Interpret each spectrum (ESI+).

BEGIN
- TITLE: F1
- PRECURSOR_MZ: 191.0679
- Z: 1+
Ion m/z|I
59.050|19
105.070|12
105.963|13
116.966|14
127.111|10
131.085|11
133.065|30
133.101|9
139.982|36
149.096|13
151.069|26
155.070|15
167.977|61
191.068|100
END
Best ion formula, uncertain: C9H12NaO3+. Another ion of the same compound would help confirm this. tR 1.5 min.

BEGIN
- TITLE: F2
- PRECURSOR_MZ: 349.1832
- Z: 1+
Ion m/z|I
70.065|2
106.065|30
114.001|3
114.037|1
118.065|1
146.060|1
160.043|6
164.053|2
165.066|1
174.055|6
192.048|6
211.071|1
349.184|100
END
Ion formula C14H30NaO8+; adduct and structure open. Another ion of the same compound would help confirm this. tR 1.7 min.

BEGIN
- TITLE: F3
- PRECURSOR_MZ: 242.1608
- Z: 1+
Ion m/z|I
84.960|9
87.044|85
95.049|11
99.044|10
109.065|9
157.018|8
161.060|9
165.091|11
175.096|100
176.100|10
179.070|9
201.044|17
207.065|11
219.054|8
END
Ion C9H24NO6+, likely [M+NH4]+ of C9H20O6; structure open. tR 0.8 min.
Assigned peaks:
- 87.044 = C4H7O2+
- 95.049 = C6H7O+
- 99.044 = C5H7O2+
- 109.065 = C7H9O+
- 175.096 = C8H15O4+

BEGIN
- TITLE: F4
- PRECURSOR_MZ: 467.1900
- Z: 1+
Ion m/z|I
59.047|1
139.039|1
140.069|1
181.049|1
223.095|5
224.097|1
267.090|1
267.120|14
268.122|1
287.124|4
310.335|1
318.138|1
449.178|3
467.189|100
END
Best ion formula, uncertain: C21H32NaO10+. tR 1.5 min.
Assigned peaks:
- 139.039 = C7H7O3+
- 181.049 = C9H9O4+
- 223.095 = C10H16NaO4+
- 267.120 = C12H20NaO5+
- 287.124 = C15H20NaO4+
- 449.178 = C21H30NaO9+
- 467.189 = precursor

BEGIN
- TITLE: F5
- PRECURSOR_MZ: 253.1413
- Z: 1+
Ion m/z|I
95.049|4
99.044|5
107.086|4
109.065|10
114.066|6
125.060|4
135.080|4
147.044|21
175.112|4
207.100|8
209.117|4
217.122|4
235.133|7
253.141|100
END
Precursor loses C2H6O to 207.100. tR 2.2 min.

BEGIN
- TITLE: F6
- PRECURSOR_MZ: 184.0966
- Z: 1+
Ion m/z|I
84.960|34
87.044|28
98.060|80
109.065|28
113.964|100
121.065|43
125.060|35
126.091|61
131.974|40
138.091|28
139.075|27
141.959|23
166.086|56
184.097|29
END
Ion formula C9H14NO3+; adduct and structure open. tR 0.8 min.
Assigned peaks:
- 87.044 = C4H7O2+
- 98.060 = C5H8NO+
- 109.065 = C7H9O+
- 121.065 = C8H9O+
- 125.060 = C7H9O2+
- 126.091 = C7H12NO+
- 138.091 = C8H12NO+
- 139.075 = C8H11O2+
- 166.086 = C9H12NO2+
- 184.097 = precursor

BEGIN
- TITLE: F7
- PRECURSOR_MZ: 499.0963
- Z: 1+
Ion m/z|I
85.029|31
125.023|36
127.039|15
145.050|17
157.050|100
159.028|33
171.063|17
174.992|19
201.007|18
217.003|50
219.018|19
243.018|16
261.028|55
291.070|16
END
Precursor loses C12H20O10 to 174.992. Low-mass fragments fit 85.029 C4H5O2+. tR 0.4 min.

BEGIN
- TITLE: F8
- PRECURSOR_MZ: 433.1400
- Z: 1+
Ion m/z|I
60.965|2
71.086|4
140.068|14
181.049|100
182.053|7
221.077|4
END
Candidate ion formulas, none certain: C15H26N2NaO11+ (score 0.13, explains 93%). tR 1.3 min.

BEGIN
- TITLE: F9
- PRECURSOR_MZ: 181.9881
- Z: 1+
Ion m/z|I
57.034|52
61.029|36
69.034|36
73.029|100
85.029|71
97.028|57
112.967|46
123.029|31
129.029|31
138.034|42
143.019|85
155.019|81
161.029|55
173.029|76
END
Likely inorganic or metal-containing ion. A better scan would help confirm this. tR 0.2 min.

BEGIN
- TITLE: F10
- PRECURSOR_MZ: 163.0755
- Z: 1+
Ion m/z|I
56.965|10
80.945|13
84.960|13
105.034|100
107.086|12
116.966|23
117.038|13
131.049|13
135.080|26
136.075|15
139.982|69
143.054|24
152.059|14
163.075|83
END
Ion C10H11O2+, likely [M+H]+ of C10H10O2; structure open. tR 1.7 min.

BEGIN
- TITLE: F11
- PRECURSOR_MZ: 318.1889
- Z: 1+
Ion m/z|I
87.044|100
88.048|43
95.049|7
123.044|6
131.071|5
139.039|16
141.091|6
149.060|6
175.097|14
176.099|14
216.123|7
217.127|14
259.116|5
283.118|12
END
Best ion formula, uncertain: C13H29NNaO6+. Another ion of the same compound would help confirm this. tR 1.4 min.
Assigned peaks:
- 87.044 = C4H7O2+
- 95.049 = C6H7O+
- 123.044 = C7H7O2+
- 131.071 = C6H11O3+
- 139.039 = C7H7O3+
- 141.091 = C8H13O2+
- 149.060 = C9H9O2+
- 175.097 = C8H15O4+
- 216.123 = C10H18NO4+
- 259.116 = C10H20NaO6+

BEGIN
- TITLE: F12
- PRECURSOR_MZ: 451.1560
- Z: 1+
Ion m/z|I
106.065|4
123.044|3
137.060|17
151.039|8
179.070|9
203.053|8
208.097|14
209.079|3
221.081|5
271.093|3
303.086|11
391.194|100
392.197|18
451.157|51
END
Ion C20H28NaO10+, likely [M+Na]+ of C20H28O10; structure open. Much of the strong signal is not assigned to this ion. tR 1.7 min.

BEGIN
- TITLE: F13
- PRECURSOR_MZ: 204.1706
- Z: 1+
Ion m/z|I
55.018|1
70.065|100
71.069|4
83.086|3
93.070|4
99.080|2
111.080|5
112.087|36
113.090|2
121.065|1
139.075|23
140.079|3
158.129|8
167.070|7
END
Candidate ion formulas, none certain: C9H22N3O2+ (score 0.32, explains 66%). Low-mass fragments fit 70.065 C4H8N+. tR 1.6 min.

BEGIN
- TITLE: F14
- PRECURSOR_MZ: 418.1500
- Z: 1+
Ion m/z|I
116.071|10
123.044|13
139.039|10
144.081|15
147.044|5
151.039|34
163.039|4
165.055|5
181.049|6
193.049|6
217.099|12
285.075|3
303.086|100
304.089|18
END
Ion C21H24NO8+, likely [M+H]+ of C21H23NO8; structure open. tR 1.5 min.
Structure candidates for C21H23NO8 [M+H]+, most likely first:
- 0.16 O=C(O)C1CCCN1Cc1c(O)cc(O)c2c1OC(c1ccc(O)c(O)c1)C(O)C2 (in silico)
- 0.84 something else
Assigned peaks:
- 116.071 = C5H10NO2+
- 123.044 = C7H7O2+
- 139.039 = C7H7O3+
- 144.081 = C10H10N+
- 147.044 = C9H7O2+
- 151.039 = C8H7O3+
- 163.039 = C9H7O3+
- 165.055 = C9H9O3+
- 181.049 = C9H9O4+
- 193.049 = C10H9O4+
- 303.086 = C16H15O6+

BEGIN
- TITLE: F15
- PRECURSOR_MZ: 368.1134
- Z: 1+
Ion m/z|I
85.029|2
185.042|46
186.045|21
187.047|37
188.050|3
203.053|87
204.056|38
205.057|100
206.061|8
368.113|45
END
Candidate ion formulas, none certain: C17H22NO6S+ (score 0.24, explains 100%). tR 0.3 min.

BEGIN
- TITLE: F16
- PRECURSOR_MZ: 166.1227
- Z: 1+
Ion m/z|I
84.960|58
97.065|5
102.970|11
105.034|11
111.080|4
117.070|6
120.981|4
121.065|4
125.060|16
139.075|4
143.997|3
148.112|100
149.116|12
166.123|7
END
Ion formula C10H16NO+; adduct and structure open. Much of the strong signal is not assigned to this ion. tR 0.9 min.

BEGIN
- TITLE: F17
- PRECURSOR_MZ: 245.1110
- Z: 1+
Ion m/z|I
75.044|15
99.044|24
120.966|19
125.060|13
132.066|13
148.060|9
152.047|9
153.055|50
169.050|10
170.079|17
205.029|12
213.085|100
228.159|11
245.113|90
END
Precursor loses CH4O to 213.085, C2H5NO2 to 170.079. Low-mass fragments fit 132.066 C5H10NO3+, 75.044 C3H7O2+. tR 0.5 min.

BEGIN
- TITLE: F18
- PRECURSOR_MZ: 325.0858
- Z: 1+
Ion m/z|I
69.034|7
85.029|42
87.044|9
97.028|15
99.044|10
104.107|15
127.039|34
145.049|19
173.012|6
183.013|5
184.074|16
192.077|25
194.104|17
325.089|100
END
Candidate ion formulas, none certain: C14H17N2O5S+ (score 0.24, explains 100%). Low-mass fragments fit 104.107 C5H14NO+, 87.044 C4H7O2+, 85.029 C4H5O2+. tR 0.5 min.

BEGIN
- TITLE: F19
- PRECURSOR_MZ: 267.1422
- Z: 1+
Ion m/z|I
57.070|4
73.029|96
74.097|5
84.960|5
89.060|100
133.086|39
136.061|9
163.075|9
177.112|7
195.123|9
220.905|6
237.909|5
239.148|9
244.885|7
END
Ion C11H23O7+, likely [M+H]+ of C11H22O7; structure open. A better scan would help confirm this. tR 0.1 min.
Structure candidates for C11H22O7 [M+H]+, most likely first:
- 0.16 O=COCCOCCOCCOCCOCCO (in silico)
- 0.84 something else
Assigned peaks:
- 57.070 = C4H9+
- 73.029 = C3H5O2+
- 89.060 = C4H9O2+
- 133.086 = C6H13O3+
- 163.075 = C10H11O2+
- 177.112 = C8H17O4+
- 195.123 = C8H19O5+
- 239.148 = C10H23O6+

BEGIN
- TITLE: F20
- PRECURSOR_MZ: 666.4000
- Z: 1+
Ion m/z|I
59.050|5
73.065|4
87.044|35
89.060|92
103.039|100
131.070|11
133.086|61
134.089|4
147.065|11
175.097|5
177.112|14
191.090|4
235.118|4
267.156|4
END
Candidate ion formulas, none certain: C39H56NO8+ (score 0.12, explains 89%). Low-mass fragments fit 103.039 C4H7O3+, 89.060 C4H9O2+, 87.044 C4H7O2+. tR 2.2 min.

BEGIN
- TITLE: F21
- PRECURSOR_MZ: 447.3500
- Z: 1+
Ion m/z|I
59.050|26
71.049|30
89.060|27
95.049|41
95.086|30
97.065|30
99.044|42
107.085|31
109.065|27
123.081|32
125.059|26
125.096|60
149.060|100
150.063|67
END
Low-mass fragments fit 107.085 C8H11+, 95.086 C7H11+, 89.060 C4H9O2+, 59.050 C3H7O+. tR 2.4 min.

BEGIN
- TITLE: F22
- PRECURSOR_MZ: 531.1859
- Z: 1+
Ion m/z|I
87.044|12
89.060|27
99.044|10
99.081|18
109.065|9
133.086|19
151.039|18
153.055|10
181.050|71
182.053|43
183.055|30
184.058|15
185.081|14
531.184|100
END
Low-mass fragments fit 89.060 C4H9O2+, 87.044 C4H7O2+. tR 2.4 min.

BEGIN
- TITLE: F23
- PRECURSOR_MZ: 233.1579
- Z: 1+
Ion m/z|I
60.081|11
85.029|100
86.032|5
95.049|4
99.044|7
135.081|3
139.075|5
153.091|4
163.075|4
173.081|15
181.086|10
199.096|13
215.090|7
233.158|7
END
Ion formula C11H22NO4+; adduct and structure open. The selected precursor is its M+1 isotope peak. tR 0.8 min.

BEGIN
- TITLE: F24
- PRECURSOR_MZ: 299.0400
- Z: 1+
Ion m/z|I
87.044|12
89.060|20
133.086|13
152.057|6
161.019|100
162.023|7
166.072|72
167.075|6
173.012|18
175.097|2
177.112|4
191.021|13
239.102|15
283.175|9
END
Low-mass fragments fit 89.060 C4H9O2+, 87.044 C4H7O2+. tR 0.5 min.

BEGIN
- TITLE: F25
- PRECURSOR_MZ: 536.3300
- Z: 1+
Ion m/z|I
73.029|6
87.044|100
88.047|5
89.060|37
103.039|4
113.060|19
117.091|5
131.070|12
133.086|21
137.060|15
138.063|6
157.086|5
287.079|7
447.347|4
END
Ion C22H50NO13+, likely [M+NH4]+ of C22H46O13; structure open. tR 1.9 min.
Assigned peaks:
- 73.029 = C3H5O2+
- 87.044 = C4H7O2+
- 89.060 = C4H9O2+
- 103.039 = C4H7O3+
- 113.060 = C6H9O2+
- 117.091 = C6H13O2+
- 131.070 = C6H11O3+
- 133.086 = C6H13O3+
- 137.060 = C8H9O2+
- 157.086 = C8H13O3+

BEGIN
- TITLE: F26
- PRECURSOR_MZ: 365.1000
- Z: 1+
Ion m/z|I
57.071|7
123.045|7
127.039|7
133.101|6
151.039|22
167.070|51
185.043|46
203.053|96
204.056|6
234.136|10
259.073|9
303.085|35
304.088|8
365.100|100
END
Best ion formula, uncertain: C19H18NaO6+. A better scan would help confirm this. tR 0.8 min.

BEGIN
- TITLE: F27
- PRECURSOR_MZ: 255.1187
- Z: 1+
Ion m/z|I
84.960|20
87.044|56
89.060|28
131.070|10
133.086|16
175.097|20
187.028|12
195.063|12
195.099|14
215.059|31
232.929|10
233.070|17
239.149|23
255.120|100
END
Best ion formula, uncertain: C11H20NaO5+. A better scan would help confirm this. tR 0.7 min.

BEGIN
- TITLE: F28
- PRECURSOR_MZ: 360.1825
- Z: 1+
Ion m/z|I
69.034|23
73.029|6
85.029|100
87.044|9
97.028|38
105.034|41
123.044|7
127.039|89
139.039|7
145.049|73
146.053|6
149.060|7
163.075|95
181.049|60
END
[M+NH4]+ of C20H22O5; a weak lead is Di(propylene glycol) dibenzoate, CC(COCC(C)OC(=O)c1ccccc1)OC(=O)c1ccccc1 or something close to it. A better scan would help confirm this. tR 1.4 min.
Structure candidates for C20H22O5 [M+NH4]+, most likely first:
- 0.26 Di(propylene glycol) dibenzoate, CC(COCC(C)OC(=O)c1ccccc1)OC(=O)c1ccccc1
- 0.13 2-(2-benzoyloxypropoxy)propyl benzoate, CC(COC(=O)c1ccccc1)OCC(C)OC(=O)c1ccccc1
- 0.07 2-(1-benzoyloxypropan-2-yloxy)propyl benzoate, CC(COC(=O)c1ccccc1)OC(C)COC(=O)c1ccccc1
- 0.04 3-(3-benzoyloxypropoxy)propyl benzoate, O=C(OCCCOCCCOC(=O)c1ccccc1)c1ccccc1
- 0.50 something else
Assigned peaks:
- 69.034 = C4H5O+
- 73.029 = C3H5O2+
- 85.029 = C4H5O2+
- 87.044 = C4H7O2+
- 97.028 = C5H5O2+
- 105.034 = C7H5O+
- 123.044 = C7H7O2+
- 127.039 = C6H7O3+
- 139.039 = C7H7O3+
- 145.049 = C6H9O4+
- 149.060 = C9H9O2+
- 163.075 = C10H11O2+
- 181.049 = C9H9O4+

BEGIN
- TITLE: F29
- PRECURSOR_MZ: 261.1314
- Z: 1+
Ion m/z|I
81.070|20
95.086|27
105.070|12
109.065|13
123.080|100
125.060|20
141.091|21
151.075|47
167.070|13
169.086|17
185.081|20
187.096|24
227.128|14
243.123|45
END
Best ion formula, uncertain: C12H21O6+. Another ion of the same compound would help confirm this. tR 1.8 min.
Assigned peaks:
- 81.070 = C6H9+
- 95.086 = C7H11+
- 105.070 = C8H9+
- 109.065 = C7H9O+
- 123.080 = C8H11O+
- 125.060 = C7H9O2+
- 141.091 = C8H13O2+
- 151.075 = C9H11O2+
- 167.070 = C9H11O3+
- 169.086 = C9H13O3+
- 185.081 = C9H13O4+
- 187.096 = C9H15O4+
- 243.123 = C12H19O5+

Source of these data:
Organism: Homo sapiens
MS platform: Q Exactive
Sample metadata: method: C18 reverse phase, positive ESI, Q Exactive; extract: ethanol-water (9:1); material: oral cavity swab; time: day 1
